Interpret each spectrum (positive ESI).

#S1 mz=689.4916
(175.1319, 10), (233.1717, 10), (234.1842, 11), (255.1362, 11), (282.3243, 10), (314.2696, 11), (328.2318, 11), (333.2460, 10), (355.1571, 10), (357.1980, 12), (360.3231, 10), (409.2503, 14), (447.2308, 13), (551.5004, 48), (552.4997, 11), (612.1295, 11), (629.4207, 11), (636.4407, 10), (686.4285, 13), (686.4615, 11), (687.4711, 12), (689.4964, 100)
No confident formula. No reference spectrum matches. It comes off at 9.1 min.

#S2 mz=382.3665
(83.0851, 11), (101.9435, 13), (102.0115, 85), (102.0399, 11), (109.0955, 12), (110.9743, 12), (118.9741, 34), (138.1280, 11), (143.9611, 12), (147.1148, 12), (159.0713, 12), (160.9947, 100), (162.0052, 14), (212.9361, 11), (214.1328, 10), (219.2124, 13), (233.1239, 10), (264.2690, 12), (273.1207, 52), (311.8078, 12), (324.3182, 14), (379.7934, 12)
By mass alone: 138.1280 C9H16N+, 83.0851 C6H11+. No confident formula. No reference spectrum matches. It comes off at 10.0 min.

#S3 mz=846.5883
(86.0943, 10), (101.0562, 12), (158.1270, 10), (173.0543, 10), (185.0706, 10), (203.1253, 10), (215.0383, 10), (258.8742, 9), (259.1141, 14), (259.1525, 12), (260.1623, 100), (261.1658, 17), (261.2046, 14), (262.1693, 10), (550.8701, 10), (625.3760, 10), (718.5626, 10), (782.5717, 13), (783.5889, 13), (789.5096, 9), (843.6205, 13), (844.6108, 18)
Neutral losses: CH2O2 + H2O to 782.5717. By mass alone: 173.0543 C6H9N2O4+. No confident formula. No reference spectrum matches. It comes off at 11.8 min.

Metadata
Study organism: Homo sapiens
Instrument: maXis
Preparation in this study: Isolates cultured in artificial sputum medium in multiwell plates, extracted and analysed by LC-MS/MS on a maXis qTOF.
Sample: material: culture; medium: artificial sputum medium
Data set: CF Strains ASM Media
